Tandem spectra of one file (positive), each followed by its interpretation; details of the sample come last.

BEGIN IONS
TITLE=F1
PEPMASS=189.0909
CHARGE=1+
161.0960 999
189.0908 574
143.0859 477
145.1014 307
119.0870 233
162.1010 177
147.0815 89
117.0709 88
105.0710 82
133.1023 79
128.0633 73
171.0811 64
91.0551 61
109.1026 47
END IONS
Tentative composition C12H13O2+. This spectrum alone may not be enough to confirm it. It comes off at 4 s.
Peak assignments: m/z 189.0908 precursor | m/z 171.0811 C12H11O+ loss of H2O | m/z 161.0960 C11H13O+ loss of CO | m/z 147.0815 C10H11O+ loss of C2H2O | m/z 145.1014 C11H13+ loss of CO2 | m/z 143.0859 C11H11+ loss of CH2O2 | m/z 117.0709 C9H9+ loss of C3H4O2 | m/z 91.0551 C7H7+ loss of C5H6O2

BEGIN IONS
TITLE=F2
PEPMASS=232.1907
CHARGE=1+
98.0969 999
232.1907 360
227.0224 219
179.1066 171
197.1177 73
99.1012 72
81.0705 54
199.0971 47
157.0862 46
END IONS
C12H26NO3+; most likely C12H25NO3 as [M+H]+. No structure assigned. It comes off at 98 s.
Peak assignments: m/z 232.1907 precursor | m/z 98.0969 C6H12N+ loss of C6H14O3 | m/z 81.0705 C6H9+ loss of C6H17NO3

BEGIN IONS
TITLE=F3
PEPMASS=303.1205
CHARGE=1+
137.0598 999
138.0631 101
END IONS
Tentative formulas, best first: C15H20NaO5+ 0.16. It comes off at 102 s.

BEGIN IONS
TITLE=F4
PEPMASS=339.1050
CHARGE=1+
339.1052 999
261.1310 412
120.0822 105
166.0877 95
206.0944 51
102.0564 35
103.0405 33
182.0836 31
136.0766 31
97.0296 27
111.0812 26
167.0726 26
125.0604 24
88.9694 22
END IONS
By mass alone: 125.0604 C7H9O2+, 111.0812 C7H11O+. It comes off at 36 s.

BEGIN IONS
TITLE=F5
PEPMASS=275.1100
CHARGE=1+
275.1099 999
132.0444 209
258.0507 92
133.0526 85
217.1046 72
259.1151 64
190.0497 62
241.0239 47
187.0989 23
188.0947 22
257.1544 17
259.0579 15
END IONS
Tentative composition C10H20NaO7+. This scan alone may not settle the call. It comes off at 45 s.

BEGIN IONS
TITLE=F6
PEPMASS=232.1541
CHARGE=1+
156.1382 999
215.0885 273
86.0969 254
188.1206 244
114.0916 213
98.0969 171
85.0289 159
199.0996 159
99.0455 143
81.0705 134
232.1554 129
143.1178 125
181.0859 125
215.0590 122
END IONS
Tentative composition C11H22NO4+. It comes off at 44 s.
Peak assignments: m/z 232.1554 precursor | m/z 156.1382 C9H18NO+ loss of C2H4O3 | m/z 114.0916 C6H12NO+ loss of C5H10O3 | m/z 98.0969 C6H12N+ loss of C5H10O4 | m/z 86.0969 C5H12N+ loss of C6H10O4 | m/z 85.0289 C4H5O2+ loss of C7H17NO2 | m/z 81.0705 C6H9+ loss of C5H13NO4

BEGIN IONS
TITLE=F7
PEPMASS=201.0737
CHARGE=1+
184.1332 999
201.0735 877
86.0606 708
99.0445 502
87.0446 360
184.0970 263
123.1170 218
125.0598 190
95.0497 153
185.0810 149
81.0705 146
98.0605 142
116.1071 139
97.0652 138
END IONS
Tentative composition C7H14NaO5+. This spectrum alone may not be enough to confirm it. Much of the strong signal is not assigned to this ion. It comes off at 53 s.

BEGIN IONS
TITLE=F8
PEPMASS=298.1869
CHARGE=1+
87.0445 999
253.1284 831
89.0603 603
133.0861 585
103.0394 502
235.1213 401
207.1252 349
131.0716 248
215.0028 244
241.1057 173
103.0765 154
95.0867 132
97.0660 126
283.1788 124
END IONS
Tentative composition C12H28NO7+. It comes off at 43 s.
Peak assignments: m/z 253.1284 C10H21O7+ loss of C2H7N | m/z 207.1252 C12H17NO2+• | m/z 133.0861 C6H13O3+ loss of C6H15NO4 | m/z 103.0394 C4H7O3+ loss of C8H21NO4 | m/z 89.0603 C4H9O2+ | m/z 87.0445 C4H7O2+

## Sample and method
Source given for the study: environmental samples
Instrument: Q Exactive
Study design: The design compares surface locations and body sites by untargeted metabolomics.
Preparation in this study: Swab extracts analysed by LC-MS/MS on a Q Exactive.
Material: car surface swab
Area: Driver
Dataset: MS Human habitat Group 3
Repository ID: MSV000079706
